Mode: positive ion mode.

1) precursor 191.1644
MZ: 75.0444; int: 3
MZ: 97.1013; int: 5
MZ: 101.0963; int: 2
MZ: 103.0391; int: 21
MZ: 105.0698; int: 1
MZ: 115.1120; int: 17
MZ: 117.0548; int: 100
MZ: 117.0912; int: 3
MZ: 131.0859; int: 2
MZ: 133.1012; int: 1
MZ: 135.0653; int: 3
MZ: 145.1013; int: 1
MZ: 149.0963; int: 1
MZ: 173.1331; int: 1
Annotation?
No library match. No formula scored well. Small ions: 115.1120 C7H15O+. Retention 6.9 min.

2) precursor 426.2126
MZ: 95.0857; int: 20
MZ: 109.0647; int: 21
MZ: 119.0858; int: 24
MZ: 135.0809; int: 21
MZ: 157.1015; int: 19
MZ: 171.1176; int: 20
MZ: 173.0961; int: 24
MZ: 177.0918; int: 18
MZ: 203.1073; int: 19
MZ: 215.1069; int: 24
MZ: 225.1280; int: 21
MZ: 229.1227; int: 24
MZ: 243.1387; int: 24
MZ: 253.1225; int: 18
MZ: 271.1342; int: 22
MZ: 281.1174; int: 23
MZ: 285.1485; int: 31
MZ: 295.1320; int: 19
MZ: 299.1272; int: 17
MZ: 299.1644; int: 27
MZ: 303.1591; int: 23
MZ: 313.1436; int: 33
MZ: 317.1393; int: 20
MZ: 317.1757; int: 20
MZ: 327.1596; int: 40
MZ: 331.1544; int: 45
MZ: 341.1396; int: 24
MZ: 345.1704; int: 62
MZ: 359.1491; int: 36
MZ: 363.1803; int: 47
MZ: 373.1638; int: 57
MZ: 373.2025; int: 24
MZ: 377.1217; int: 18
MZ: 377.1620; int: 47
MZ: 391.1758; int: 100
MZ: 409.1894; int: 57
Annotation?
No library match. No formula scored well. Small ions: 171.1176 C13H15+, 157.1015 C12H13+, 135.0809 C9H11O+, 119.0858 C9H11+, 109.0647 C7H9O+, 95.0857 C7H11+. Retention 7.0 min.

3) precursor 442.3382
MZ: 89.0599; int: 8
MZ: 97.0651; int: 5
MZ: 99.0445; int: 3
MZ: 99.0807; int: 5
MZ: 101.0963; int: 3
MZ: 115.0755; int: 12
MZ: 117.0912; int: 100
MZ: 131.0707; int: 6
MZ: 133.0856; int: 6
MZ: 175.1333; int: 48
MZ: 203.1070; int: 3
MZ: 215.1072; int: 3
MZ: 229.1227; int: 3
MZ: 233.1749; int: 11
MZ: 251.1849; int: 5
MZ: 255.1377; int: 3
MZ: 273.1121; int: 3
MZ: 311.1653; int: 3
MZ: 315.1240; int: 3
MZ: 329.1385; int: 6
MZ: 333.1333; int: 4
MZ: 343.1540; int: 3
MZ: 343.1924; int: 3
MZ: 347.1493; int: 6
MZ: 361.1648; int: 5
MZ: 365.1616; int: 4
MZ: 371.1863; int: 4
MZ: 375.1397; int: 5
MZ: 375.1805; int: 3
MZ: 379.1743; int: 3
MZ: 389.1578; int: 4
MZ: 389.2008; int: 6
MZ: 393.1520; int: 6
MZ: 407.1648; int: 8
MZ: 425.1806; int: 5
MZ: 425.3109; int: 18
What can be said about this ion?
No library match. No formula scored well. Small ions: 131.0707 C6H11O3+, 117.0912 C6H13O2+, 115.0755 C6H11O2+, 99.0807 C6H11O+, 89.0599 C4H9O2+. Retention 7.0 min.

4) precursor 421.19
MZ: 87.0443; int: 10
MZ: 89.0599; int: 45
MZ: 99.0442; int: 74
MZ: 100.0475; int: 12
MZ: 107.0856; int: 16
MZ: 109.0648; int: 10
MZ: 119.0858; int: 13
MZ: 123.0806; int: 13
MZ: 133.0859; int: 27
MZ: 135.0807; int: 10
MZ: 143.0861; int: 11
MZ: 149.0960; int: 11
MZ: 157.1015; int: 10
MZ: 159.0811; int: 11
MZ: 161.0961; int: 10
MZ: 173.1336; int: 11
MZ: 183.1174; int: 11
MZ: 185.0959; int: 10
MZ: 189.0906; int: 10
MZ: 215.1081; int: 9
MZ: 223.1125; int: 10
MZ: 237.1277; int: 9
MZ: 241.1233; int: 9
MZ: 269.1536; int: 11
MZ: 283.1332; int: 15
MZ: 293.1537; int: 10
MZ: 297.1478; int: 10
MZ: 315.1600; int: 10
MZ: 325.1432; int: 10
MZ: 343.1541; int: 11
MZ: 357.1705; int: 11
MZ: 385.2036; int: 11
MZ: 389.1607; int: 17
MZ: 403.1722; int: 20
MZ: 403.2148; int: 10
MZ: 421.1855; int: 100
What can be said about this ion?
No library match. No formula scored well. Small ions: 157.1015 C12H13+, 149.0960 C10H13O+, 143.0861 C11H11+, 135.0807 C9H11O+, 133.0859 C6H13O3+, 123.0806 C8H11O+, 119.0858 C9H11+, 109.0648 C7H9O+, 107.0856 C8H11+, 99.0442 C5H7O2+, 89.0599 C4H9O2+, 87.0443 C4H7O2+. Retention 7.0 min.

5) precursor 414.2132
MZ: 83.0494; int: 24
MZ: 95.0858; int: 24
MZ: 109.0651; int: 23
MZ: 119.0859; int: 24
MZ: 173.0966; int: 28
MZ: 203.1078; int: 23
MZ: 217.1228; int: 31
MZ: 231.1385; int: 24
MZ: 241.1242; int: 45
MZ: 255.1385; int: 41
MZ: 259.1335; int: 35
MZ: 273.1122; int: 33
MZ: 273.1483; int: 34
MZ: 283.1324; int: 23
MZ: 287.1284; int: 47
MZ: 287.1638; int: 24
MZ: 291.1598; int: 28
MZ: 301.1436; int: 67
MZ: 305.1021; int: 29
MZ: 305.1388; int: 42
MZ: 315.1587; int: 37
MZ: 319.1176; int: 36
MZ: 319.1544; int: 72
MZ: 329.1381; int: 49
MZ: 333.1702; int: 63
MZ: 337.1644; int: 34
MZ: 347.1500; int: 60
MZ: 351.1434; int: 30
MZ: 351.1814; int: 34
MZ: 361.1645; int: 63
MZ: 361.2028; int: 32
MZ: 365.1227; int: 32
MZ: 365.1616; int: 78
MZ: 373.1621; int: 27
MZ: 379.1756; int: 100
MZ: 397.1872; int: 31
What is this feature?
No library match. No formula scored well. Small ions: 119.0859 C9H11+, 109.0651 C7H9O+, 95.0858 C7H11+, 83.0494 C5H7O+. Retention 7.0 min.

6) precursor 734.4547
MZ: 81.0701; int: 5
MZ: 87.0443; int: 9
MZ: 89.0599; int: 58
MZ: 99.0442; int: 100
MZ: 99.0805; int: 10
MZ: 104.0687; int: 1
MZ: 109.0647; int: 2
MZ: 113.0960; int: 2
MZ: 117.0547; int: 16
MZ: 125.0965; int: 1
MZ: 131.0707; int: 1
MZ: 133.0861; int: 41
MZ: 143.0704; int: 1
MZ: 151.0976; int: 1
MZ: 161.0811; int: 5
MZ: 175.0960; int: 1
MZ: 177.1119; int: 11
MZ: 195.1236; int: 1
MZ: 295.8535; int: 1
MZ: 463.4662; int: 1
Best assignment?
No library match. No formula scored well. Small ions: 133.0861 C6H13O3+, 117.0547 C5H9O3+, 99.0805 C6H11O+, 99.0442 C5H7O2+, 89.0599 C4H9O2+, 87.0443 C4H7O2+. Retention 7.1 min.

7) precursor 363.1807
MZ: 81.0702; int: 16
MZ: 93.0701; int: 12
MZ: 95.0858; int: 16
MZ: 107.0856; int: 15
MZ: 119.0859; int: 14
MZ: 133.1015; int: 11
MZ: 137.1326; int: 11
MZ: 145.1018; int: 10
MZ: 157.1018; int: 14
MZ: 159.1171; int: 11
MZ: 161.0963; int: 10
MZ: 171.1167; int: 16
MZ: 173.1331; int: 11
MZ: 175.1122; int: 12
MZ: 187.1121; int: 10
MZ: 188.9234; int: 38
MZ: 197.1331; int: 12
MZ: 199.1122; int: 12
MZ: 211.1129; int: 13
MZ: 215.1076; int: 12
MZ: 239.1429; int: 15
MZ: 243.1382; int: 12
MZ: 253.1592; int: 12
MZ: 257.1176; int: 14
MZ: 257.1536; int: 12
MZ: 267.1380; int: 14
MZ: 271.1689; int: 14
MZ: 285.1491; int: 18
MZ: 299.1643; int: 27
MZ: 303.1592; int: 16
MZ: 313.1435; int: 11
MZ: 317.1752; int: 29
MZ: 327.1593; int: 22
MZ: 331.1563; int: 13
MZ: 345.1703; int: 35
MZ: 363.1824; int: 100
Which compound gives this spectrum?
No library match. No formula scored well. Small ions: 173.1331 C13H17+, 171.1167 C13H15+, 159.1171 C12H15+, 157.1018 C12H13+, 145.1018 C11H13+, 137.1326 C10H17+, 133.1015 C10H13+, 119.0859 C9H11+, 107.0856 C8H11+, 95.0858 C7H11+, 93.0701 C7H9+, 81.0702 C6H9+. Retention 7.1 min.

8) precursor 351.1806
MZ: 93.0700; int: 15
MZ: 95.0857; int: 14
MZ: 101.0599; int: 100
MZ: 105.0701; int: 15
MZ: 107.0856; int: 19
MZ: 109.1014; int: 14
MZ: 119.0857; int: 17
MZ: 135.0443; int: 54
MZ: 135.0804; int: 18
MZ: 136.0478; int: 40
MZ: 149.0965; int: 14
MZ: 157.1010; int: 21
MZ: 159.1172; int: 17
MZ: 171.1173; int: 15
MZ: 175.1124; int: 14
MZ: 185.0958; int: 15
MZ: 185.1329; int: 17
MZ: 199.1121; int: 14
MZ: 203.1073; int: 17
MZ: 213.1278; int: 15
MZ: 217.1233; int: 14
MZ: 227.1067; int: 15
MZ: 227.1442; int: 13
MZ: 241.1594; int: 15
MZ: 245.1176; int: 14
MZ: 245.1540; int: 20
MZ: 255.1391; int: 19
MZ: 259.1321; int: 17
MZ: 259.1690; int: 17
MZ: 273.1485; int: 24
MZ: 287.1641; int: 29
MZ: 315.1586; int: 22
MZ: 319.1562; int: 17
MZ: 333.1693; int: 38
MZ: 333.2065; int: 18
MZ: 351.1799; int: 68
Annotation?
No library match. No formula scored well. Small ions: 171.1173 C13H15+, 159.1172 C12H15+, 157.1010 C12H13+, 149.0965 C10H13O+, 135.0804 C9H11O+, 119.0857 C9H11+, 109.1014 C8H13+, 107.0856 C8H11+, 105.0701 C8H9+, 101.0599 C5H9O2+, 95.0857 C7H11+, 93.0700 C7H9+. Retention 7.2 min.

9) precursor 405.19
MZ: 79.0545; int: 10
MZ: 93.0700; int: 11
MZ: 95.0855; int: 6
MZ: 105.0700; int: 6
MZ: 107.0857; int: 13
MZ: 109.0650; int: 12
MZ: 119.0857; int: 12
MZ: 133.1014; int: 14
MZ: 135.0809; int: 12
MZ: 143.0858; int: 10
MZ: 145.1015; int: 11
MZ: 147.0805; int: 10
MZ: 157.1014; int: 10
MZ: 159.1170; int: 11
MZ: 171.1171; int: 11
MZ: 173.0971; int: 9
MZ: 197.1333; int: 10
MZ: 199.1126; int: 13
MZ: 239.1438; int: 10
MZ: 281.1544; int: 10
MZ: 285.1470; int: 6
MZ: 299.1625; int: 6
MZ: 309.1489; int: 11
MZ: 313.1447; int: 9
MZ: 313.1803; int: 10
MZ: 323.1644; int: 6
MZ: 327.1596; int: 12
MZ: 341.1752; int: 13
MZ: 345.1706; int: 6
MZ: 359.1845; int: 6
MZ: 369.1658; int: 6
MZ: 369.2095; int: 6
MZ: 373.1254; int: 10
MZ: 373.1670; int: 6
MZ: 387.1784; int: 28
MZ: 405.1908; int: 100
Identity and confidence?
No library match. No formula scored well. Small ions: 171.1171 C13H15+, 159.1170 C12H15+, 157.1014 C12H13+, 145.1015 C11H13+, 143.0858 C11H11+, 135.0809 C9H11O+, 133.1014 C10H13+, 119.0857 C9H11+, 109.0650 C7H9O+, 107.0857 C8H11+, 105.0700 C8H9+, 95.0855 C7H11+, 93.0700 C7H9+, 79.0545 C6H7+. Retention 7.2 min.

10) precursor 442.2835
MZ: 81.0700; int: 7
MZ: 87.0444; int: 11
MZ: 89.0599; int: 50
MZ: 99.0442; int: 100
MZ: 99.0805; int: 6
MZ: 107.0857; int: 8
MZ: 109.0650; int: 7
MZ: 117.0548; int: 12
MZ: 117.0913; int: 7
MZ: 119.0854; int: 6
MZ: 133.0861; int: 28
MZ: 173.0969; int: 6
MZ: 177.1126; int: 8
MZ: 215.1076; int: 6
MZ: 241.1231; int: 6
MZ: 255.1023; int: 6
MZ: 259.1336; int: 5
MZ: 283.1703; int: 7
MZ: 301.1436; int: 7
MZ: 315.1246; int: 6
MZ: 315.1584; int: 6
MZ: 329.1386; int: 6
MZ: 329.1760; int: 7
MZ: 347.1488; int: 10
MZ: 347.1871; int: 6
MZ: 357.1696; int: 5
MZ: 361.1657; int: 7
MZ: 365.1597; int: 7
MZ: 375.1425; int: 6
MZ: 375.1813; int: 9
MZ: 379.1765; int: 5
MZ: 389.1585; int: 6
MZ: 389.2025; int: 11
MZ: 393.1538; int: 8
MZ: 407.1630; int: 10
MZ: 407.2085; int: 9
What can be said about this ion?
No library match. No formula scored well. Small ions: 133.0861 C6H13O3+, 119.0854 C9H11+, 117.0913 C6H13O2+, 117.0548 C5H9O3+, 109.0650 C7H9O+, 107.0857 C8H11+, 99.0805 C6H11O+, 99.0442 C5H7O2+, 89.0599 C4H9O2+, 87.0444 C4H7O2+, 81.0700 C6H9+. Retention 7.3 min.

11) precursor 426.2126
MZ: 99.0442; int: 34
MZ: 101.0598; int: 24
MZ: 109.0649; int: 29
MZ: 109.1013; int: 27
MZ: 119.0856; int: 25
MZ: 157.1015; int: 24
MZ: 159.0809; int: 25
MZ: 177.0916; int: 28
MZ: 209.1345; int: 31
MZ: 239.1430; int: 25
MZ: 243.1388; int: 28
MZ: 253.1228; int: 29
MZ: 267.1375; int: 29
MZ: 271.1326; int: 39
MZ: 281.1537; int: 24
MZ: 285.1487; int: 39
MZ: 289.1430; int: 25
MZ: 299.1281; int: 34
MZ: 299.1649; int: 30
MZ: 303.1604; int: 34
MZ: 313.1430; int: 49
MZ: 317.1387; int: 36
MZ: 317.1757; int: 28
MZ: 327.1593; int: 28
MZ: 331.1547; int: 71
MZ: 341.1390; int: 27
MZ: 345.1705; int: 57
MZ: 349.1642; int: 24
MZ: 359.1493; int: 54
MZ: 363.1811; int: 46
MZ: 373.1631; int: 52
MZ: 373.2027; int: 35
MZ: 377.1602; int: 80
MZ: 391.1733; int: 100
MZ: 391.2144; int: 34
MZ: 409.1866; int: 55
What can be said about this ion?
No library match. No formula scored well. Small ions: 157.1015 C12H13+, 119.0856 C9H11+, 109.1013 C8H13+, 109.0649 C7H9O+, 101.0598 C5H9O2+, 99.0442 C5H7O2+. Retention 7.3 min.

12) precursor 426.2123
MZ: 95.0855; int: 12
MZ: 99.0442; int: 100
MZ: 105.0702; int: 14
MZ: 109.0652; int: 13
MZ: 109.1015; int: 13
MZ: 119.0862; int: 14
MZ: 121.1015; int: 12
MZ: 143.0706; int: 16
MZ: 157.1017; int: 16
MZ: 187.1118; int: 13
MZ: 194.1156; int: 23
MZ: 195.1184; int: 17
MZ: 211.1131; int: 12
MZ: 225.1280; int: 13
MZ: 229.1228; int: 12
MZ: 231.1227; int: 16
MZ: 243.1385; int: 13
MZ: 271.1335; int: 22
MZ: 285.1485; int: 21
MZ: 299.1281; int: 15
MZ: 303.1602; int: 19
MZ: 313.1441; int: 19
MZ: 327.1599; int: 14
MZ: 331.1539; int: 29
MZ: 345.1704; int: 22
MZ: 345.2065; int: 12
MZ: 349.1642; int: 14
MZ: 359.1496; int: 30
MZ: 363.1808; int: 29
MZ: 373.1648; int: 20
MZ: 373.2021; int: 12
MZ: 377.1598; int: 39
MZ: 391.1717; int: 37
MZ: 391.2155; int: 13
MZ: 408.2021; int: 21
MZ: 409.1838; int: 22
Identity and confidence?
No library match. No formula scored well. Small ions: 157.1017 C12H13+, 143.0706 C7H11O3+, 121.1015 C9H13+, 119.0862 C9H11+, 109.1015 C8H13+, 109.0652 C7H9O+, 105.0702 C8H9+, 99.0442 C5H7O2+, 95.0855 C7H11+. Retention 7.5 min.

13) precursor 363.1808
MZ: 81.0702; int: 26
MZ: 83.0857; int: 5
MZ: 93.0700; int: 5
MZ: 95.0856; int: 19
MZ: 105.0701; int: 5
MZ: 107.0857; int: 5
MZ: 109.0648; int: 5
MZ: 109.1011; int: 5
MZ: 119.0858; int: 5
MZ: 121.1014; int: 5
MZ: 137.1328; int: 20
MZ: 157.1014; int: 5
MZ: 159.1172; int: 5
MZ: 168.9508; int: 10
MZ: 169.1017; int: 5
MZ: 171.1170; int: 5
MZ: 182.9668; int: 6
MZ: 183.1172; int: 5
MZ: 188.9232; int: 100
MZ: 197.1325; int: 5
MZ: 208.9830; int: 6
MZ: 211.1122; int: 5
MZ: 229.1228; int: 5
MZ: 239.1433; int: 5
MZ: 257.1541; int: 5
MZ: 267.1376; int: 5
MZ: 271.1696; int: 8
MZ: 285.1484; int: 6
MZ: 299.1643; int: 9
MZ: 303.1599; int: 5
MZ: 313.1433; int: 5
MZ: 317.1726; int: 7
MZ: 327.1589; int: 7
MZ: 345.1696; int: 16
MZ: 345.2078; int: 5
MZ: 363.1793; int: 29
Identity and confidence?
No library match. No formula scored well. Small ions: 171.1170 C13H15+, 157.1014 C12H13+, 137.1328 C10H17+, 95.0856 C7H11+, 81.0702 C6H9+. Retention 7.7 min.

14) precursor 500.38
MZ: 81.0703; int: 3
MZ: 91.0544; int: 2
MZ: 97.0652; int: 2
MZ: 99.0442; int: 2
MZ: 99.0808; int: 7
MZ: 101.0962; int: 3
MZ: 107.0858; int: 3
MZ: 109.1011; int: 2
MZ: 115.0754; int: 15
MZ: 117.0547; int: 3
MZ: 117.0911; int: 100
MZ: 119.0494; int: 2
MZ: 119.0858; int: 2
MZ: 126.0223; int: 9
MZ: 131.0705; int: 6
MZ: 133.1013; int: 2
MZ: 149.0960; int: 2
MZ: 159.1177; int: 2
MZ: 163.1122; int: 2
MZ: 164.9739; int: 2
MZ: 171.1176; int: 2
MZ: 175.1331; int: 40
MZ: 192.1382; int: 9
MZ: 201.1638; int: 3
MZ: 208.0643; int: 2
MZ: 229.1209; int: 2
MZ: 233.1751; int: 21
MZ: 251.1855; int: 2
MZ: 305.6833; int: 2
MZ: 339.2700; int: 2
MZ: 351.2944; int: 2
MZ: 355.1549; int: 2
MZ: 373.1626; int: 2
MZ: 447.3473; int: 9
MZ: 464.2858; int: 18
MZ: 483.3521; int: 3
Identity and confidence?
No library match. No formula scored well. Small ions: 131.0705 C6H11O3+, 117.0911 C6H13O2+, 115.0754 C6H11O2+, 99.0808 C6H11O+. Retention 7.8 min.

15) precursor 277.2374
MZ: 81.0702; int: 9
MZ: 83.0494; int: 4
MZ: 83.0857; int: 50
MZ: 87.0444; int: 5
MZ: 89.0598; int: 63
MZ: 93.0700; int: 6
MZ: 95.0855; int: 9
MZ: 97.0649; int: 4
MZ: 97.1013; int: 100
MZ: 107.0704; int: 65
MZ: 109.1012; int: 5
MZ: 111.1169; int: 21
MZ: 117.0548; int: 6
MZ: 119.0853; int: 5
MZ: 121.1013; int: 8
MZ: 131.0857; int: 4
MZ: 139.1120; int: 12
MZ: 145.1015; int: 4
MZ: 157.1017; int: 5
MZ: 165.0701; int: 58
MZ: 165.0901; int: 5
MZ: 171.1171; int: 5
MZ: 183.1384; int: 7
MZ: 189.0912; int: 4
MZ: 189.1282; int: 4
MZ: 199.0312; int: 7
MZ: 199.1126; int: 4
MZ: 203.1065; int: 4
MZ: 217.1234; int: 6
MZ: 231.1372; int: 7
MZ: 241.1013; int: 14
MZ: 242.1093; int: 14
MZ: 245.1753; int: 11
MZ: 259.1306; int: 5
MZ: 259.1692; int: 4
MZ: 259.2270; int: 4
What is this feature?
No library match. No formula scored well. Small ions: 107.0704 C4H11O3+, 89.0598 C4H9O2+. Retention 7.9 min.

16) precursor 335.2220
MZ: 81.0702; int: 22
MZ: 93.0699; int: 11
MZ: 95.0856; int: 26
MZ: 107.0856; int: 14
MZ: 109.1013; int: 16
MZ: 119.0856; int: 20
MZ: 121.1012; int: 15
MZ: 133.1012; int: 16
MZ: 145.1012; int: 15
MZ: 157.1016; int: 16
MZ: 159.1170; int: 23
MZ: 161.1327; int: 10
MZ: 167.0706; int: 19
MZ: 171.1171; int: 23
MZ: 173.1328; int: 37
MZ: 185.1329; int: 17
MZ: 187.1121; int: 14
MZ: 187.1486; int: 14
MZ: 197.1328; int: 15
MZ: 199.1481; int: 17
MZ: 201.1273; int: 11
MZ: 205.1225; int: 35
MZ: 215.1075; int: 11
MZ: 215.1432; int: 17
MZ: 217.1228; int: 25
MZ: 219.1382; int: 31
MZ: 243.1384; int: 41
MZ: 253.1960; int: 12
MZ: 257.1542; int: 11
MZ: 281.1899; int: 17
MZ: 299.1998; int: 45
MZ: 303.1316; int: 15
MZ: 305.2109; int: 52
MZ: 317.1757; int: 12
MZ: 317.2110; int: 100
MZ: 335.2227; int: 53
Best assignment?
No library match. No formula scored well. Small ions: 173.1328 C13H17+, 171.1171 C13H15+, 167.0706 C9H11O3+, 161.1327 C12H17+, 159.1170 C12H15+, 157.1016 C12H13+, 145.1012 C11H13+, 133.1012 C10H13+, 121.1012 C9H13+, 119.0856 C9H11+, 109.1013 C8H13+, 107.0856 C8H11+, 95.0856 C7H11+, 93.0699 C7H9+, 81.0702 C6H9+. Retention 8.1 min.

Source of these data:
Source given for the study: environmental samples
MS platform: Q Exactive
Setting: coral reef, Moorea
Material: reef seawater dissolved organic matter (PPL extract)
Extract: solid-phase extraction (PPL)
Project: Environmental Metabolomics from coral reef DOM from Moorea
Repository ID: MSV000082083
